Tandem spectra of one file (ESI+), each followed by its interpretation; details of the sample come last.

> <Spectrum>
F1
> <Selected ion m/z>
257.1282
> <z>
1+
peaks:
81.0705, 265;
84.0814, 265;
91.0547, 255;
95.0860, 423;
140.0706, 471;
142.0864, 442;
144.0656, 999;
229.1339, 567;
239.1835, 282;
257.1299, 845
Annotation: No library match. No formula scored well. Precursor loses CO to 229.1339. Fragments with one fitting formula: 95.0860 C7H11+, 91.0547 C7H7+. Eluted at 560 s.

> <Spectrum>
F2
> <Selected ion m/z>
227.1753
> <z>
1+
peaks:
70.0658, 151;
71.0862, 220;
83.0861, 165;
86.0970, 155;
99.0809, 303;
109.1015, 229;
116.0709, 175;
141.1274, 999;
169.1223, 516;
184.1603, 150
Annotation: C12H23N2O2+; most likely C12H22N2O2 as [M+H]+. No structure assigned. Class: Carboxylic acids and derivatives. A better scan would help confirm this. (p = 0.89). Eluted at 560 s.
Fragment ions: m/z 70.0658 C4H8N+; m/z 71.0862 C5H11+; m/z 83.0861 C6H11+; m/z 86.0970 C5H12N+; m/z 99.0809 C6H11O+; m/z 109.1015 C8H13+; m/z 116.0709 C5H10NO2+; m/z 141.1274 C9H17O+ (C3H6N2O lost); m/z 169.1223 C10H17O2+ (C2H6N2 lost)
Chance of each structure for C12H22N2O2 [M+H]+: 41% Cyclo(L-leucyl-leucyl), CC(C)CC1NC(=O)C(CC(C)C)NC1=O; 3% Cyclo-(Leu-Ile), CCC(C)C1N=C(O)C(CC(C)C)N=C1O; 56% not listed

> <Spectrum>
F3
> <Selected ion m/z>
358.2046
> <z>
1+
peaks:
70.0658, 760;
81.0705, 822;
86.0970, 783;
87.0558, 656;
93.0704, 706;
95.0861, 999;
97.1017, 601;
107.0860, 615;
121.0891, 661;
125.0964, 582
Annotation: Tentative composition C18H32NO4S+. (p = 0.53). Eluted at 560 s.
Fragment ions: m/z 70.0658 C4H8N+; m/z 81.0705 C6H9+; m/z 86.0970 C5H12N+; m/z 93.0704 C7H9+; m/z 95.0861 C7H11+; m/z 97.1017 C7H13+; m/z 107.0860 C8H11+; m/z 121.0891 C8H11N+•; m/z 125.0964 C8H13O+

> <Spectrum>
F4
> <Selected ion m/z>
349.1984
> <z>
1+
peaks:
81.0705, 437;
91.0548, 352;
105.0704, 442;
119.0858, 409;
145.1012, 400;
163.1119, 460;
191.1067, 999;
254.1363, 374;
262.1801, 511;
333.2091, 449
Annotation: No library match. No formula scored well. Fragments with one fitting formula: 163.1119 C11H15O+, 145.1012 C11H13+, 119.0858 C9H11+, 105.0704 C8H9+, 91.0548 C7H7+. Eluted at 562 s.

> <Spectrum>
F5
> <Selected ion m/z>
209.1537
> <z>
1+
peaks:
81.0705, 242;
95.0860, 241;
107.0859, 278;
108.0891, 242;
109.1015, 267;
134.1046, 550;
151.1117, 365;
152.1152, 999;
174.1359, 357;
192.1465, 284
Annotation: C13H21O2+; most likely C13H20O2 as [M+H]+. No structure assigned. Much of the strong signal is not assigned to this ion. Eluted at 563 s.

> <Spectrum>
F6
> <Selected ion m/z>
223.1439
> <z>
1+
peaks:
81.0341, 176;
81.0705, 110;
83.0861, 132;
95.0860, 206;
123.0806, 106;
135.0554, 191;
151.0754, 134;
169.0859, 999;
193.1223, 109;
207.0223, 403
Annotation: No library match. No formula scored well. Fragments with one fitting formula: 151.0754 C9H11O2+, 123.0806 C8H11O+, 95.0860 C7H11+, 83.0861 C6H11+. Eluted at 563 s.

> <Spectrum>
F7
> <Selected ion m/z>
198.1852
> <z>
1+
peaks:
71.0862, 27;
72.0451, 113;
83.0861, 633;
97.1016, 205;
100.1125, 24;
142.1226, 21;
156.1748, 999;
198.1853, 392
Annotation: C12H24NO+; most likely C12H23NO as [M+H]+. No structure assigned. (p = 0.87). Eluted at 563 s.
Fragment ions: m/z 72.0451 C3H6NO+; m/z 83.0861 C6H11+; m/z 97.1016 C7H13+; m/z 156.1748 C10H22N+ (C2H2O lost); m/z 198.1853 C12H24NO+ (precursor)

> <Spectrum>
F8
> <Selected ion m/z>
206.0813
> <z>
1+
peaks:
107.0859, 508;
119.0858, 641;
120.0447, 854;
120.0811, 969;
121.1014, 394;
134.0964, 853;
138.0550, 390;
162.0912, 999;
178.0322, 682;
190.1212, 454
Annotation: C11H12NO3+; most likely C11H11NO3 as [M+H]+. No structure assigned. (p = 0.84). Eluted at 564 s.
Fragment ions: m/z 107.0859 C8H11+ (C3HNO3 lost); m/z 119.0858 C9H11+ (C2HNO3 lost); m/z 120.0447 C7H6NO+ (C4H6O2 lost); m/z 120.0811 C8H10N+ (C3H2O3 lost); m/z 134.0964 C9H12N+ (C2O3 lost); m/z 138.0550 C7H8NO2+ (C4H4O lost); m/z 162.0912 C10H12NO+ (CO2 lost)

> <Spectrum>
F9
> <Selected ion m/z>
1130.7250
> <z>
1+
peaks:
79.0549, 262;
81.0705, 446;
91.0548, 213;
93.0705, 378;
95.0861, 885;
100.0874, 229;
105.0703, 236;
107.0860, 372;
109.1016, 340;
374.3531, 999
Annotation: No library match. No formula scored well. Fragments with one fitting formula: 109.1016 C8H13+, 107.0860 C8H11+, 105.0703 C8H9+, 100.0874 C4H10N3+, 95.0861 C7H11+, 93.0705 C7H9+, 91.0548 C7H7+. Eluted at 565 s.

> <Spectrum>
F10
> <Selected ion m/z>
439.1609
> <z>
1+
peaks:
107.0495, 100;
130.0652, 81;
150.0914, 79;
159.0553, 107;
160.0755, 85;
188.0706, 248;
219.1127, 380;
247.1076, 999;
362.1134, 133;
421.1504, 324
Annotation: Tentatively O-thaxtomin A, CN1C(=O)C(O)(Cc2ccccc2O)N(C)C(=O)C1Cc1c[nH]c2cccc([N+](=O)[O-])c12 or a related isomer (C22H22N4O6, [M+H]+). Class: Carboxylic acids and derivatives. (p = 0.51). Eluted at 568 s.
Fragment ions: m/z 107.0495 C7H7O+; m/z 130.0652 C9H8N+; m/z 150.0914 C9H12NO+; m/z 159.0553 C9H7N2O+; m/z 160.0755 C10H10NO+; m/z 188.0706 C11H10NO2+; m/z 219.1127 C12H15N2O2+; m/z 247.1076 C13H15N2O3+; m/z 362.1134 C20H16N3O4+ (C2H7NO2 lost); m/z 421.1504 C22H21N4O5+ (H2O lost)

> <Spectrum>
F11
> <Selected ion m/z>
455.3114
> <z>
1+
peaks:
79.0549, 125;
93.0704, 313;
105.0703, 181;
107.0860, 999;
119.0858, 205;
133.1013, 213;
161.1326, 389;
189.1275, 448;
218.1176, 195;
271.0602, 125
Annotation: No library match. Candidate ion formulas, none certain: C24H43N2O6+, score 0.68. If C24H43N2O6+: assigned ions: 218.1176 C13H16NO2+, 189.1275 C13H17O+, 161.1326 C12H17+, 133.1013 C10H13+, 119.0858 C9H11+, 107.0860 C8H11+, 105.0703 C8H9+, 93.0704 C7H9+, 79.0549 C6H7+. Eluted at 570 s.

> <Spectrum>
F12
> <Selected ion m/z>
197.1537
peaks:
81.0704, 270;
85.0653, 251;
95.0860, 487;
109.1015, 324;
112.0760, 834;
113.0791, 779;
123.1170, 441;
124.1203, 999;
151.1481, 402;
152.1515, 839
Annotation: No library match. No formula scored well. Precursor loses CH2O2 to 151.1481. Fragments with one fitting formula: 151.1481 C11H19+, 123.1170 C9H15+, 109.1015 C8H13+, 95.0860 C7H11+, 85.0653 C5H9O+, 81.0704 C6H9+. Eluted at 570 s.

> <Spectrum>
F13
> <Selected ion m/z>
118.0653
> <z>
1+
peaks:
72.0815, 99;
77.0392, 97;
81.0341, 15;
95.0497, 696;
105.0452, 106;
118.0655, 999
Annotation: Tentative composition C8H8N+. Eluted at 571 s.

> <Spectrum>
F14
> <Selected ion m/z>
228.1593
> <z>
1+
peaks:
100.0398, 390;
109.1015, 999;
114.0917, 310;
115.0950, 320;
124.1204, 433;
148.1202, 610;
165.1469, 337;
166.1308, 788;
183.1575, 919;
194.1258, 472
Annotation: Tentative composition C12H22NO3+. Much of the strong signal is not assigned to this ion. Eluted at 571 s.

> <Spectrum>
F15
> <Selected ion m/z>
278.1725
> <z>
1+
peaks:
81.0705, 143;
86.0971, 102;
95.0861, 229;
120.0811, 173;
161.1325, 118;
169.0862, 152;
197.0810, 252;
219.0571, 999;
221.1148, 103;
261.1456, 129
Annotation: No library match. No formula scored well. Precursor loses NH3 to 261.1456. Fragments with one fitting formula: 169.0862 C9H13O3+, 95.0861 C7H11+. Eluted at 572 s.

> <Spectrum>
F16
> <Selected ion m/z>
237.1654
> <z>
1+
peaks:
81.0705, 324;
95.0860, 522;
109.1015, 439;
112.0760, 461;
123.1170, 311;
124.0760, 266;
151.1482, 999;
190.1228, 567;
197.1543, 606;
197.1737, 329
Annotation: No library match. No formula scored well. Fragments with one fitting formula: 151.1482 C11H19+, 123.1170 C9H15+. Eluted at 574 s.

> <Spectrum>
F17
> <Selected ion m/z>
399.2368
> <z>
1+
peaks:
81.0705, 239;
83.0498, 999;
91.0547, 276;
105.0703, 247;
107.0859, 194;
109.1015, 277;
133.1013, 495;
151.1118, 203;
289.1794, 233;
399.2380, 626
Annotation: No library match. No formula scored well. Fragments with one fitting formula: 151.1118 C10H15O+, 133.1013 C10H13+, 109.1015 C8H13+, 107.0859 C8H11+, 105.0703 C8H9+, 91.0547 C7H7+. Eluted at 576 s.

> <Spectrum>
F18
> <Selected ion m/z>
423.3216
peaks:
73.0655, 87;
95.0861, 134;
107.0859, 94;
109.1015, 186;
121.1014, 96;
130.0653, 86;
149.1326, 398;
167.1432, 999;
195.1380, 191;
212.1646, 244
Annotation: Tentative composition C24H43N2O4+. (p = 0.82). Eluted at 576 s.
Fragment ions: m/z 73.0655 C4H9O+; m/z 95.0861 C7H11+; m/z 107.0859 C8H11+; m/z 109.1015 C8H13+; m/z 121.1014 C9H13+; m/z 130.0653 C9H8N+; m/z 149.1326 C11H17+; m/z 167.1432 C11H19O+; m/z 195.1380 C12H19O2+; m/z 212.1646 C12H22NO2+

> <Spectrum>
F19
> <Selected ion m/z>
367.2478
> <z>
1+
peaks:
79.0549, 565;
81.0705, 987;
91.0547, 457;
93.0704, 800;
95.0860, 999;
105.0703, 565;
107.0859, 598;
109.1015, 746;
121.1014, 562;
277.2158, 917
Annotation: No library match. No formula scored well. Fragments with one fitting formula: 121.1014 C9H13+, 109.1015 C8H13+, 107.0859 C8H11+, 105.0703 C8H9+, 95.0860 C7H11+, 93.0704 C7H9+, 91.0547 C7H7+. Eluted at 579 s.

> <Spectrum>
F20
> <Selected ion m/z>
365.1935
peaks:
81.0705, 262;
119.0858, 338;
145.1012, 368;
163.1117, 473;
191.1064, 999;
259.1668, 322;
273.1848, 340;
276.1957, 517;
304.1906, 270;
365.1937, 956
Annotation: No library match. No formula scored well. Fragments with one fitting formula: 163.1117 C11H15O+, 145.1012 C11H13+, 119.0858 C9H11+. Eluted at 580 s.

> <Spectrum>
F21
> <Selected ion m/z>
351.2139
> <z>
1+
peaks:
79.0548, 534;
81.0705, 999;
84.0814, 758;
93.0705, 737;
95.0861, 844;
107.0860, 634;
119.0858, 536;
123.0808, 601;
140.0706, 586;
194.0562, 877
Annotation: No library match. No formula scored well. Fragments with one fitting formula: 140.0706 C7H10NO2+, 123.0808 C8H11O+, 119.0858 C9H11+, 107.0860 C8H11+, 95.0861 C7H11+, 93.0705 C7H9+. Eluted at 582 s.

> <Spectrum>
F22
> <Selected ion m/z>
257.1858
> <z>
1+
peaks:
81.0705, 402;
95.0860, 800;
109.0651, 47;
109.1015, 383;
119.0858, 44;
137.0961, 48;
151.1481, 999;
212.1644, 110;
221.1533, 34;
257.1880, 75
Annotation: C13H25N2O3+; most likely C13H24N2O3 as [M+H]+. No structure assigned. A better scan would help confirm this. (p = 0.89). Eluted at 582 s.
Fragment ions: m/z 81.0705 C6H9+; m/z 95.0860 C7H11+; m/z 109.0651 C7H9O+; m/z 109.1015 C8H13+; m/z 119.0858 C9H11+; m/z 137.0961 C9H13O+; m/z 151.1481 C11H19+; m/z 212.1644 C12H22NO2+ (CH3NO lost); m/z 257.1880 C13H25N2O3+ (precursor)

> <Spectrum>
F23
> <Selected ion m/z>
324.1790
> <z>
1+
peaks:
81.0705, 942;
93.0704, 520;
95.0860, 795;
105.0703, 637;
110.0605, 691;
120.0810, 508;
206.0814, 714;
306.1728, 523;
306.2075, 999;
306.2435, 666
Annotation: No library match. No formula scored well. Fragments with one fitting formula: 120.0810 C8H10N+, 110.0605 C6H8NO+, 105.0703 C8H9+, 95.0860 C7H11+, 93.0704 C7H9+. Eluted at 584 s.

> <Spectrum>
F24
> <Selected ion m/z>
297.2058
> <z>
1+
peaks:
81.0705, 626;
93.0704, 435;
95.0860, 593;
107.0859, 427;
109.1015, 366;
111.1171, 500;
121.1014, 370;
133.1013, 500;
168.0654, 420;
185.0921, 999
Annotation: Tentative composition C17H29O4+. This spectrum alone may not be enough to confirm it. (p = 0.70). Eluted at 584 s.
Fragment ions: m/z 81.0705 C6H9+; m/z 93.0704 C7H9+; m/z 95.0860 C7H11+; m/z 107.0859 C8H11+; m/z 109.1015 C8H13+; m/z 111.1171 C8H15+; m/z 121.1014 C9H13+; m/z 133.1013 C10H13+

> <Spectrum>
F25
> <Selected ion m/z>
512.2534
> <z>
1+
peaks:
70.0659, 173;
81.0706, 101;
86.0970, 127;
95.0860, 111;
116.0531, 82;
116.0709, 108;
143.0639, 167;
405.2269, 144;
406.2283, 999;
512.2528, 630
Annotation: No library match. No formula scored well. Fragments with one fitting formula: 116.0709 C5H10NO2+, 95.0860 C7H11+. Eluted at 584 s.

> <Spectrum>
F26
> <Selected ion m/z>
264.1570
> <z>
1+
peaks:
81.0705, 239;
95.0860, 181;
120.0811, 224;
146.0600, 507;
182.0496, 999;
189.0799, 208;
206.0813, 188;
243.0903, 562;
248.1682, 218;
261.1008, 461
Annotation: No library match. No formula scored well. Fragments with one fitting formula: 95.0860 C7H11+, 81.0705 C6H9+. Eluted at 585 s.

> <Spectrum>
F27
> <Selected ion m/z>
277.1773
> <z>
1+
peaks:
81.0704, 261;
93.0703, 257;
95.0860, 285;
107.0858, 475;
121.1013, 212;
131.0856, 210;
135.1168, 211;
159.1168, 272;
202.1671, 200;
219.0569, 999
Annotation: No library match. No formula scored well. Fragments with one fitting formula: 135.1168 C10H15+, 121.1013 C9H13+, 107.0858 C8H11+, 95.0860 C7H11+, 93.0703 C7H9+, 81.0704 C6H9+. Eluted at 585 s.

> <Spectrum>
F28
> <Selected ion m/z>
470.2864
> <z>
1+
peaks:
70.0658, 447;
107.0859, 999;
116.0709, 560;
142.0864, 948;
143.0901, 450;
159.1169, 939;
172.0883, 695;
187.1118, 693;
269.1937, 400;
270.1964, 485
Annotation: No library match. Candidate ion formulas, none certain: C23H40N3O7+, score 0.09. Fragments with one fitting formula: 159.1169 C12H15+, 142.0864 C7H12NO2+, 116.0709 C5H10NO2+, 107.0859 C8H11+. Eluted at 585 s.

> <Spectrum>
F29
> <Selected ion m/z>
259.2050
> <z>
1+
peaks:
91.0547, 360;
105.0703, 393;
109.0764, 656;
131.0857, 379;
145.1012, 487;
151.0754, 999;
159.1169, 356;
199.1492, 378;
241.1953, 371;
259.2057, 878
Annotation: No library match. No formula scored well. Precursor loses H2O to 241.1953. Fragments with one fitting formula: 159.1169 C12H15+, 145.1012 C11H13+, 131.0857 C10H11+, 105.0703 C8H9+, 91.0547 C7H7+. Eluted at 586 s.

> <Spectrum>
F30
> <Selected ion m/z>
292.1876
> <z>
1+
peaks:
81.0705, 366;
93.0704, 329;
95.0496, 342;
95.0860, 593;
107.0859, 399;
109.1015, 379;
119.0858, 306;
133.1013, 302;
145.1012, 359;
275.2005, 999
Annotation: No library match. No formula scored well. Fragments with one fitting formula: 109.1015 C8H13+, 107.0859 C8H11+, 95.0860 C7H11+, 95.0496 C6H7O+, 93.0704 C7H9+. Eluted at 587 s.

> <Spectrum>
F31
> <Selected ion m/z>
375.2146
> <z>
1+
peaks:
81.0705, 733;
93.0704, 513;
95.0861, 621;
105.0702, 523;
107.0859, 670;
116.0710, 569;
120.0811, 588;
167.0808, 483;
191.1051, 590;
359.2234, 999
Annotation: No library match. No formula scored well. Fragments with one fitting formula: 120.0811 C8H10N+, 116.0710 C5H10NO2+, 107.0859 C8H11+, 105.0702 C8H9+, 95.0861 C7H11+, 93.0704 C7H9+. Eluted at 588 s.

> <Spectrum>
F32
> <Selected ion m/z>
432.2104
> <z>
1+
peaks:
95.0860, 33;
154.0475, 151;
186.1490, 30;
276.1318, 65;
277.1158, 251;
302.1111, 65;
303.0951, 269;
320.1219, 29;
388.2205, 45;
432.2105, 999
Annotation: C20H31N3NaO6+; most likely C20H31N3O6 as [M+Na]+. No structure assigned. (p = 0.80). Eluted at 588 s.
Fragment ions: m/z 95.0860 C7H11+; m/z 154.0475 C5H9NNaO3+; m/z 186.1490 C10H20NO2+; m/z 276.1318 C12H19N3NaO3+; m/z 277.1158 C12H18N2NaO4+; m/z 302.1111 C13H17N3NaO4+; m/z 303.0951 C13H16N2NaO5+; m/z 320.1219 C13H19N3NaO5+; m/z 388.2205 C19H31N3NaO4+ (CO2 lost); m/z 432.2105 C20H31N3NaO6+ (precursor)

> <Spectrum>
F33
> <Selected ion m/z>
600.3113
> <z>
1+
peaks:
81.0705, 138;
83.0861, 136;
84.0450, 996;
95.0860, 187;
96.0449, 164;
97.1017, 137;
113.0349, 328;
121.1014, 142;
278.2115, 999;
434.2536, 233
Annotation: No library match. No formula scored well. Fragments with one fitting formula: 121.1014 C9H13+, 113.0349 C4H5N2O2+, 97.1017 C7H13+, 96.0449 C5H6NO+, 95.0860 C7H11+. Eluted at 589 s.

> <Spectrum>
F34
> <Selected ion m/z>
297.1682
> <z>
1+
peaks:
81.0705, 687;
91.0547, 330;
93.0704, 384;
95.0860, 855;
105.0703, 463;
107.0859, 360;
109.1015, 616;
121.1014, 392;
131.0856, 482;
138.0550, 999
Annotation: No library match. No formula scored well. Fragments with one fitting formula: 131.0856 C10H11+, 121.1014 C9H13+, 109.1015 C8H13+, 107.0859 C8H11+, 105.0703 C8H9+, 95.0860 C7H11+, 93.0704 C7H9+, 91.0547 C7H7+. Eluted at 591 s.

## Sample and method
Sample origin: Streptomyces clavuligerus
Strain: ATCC 27064
Genotype: wild type
Data set: Streptomyces clavuligerus Lab
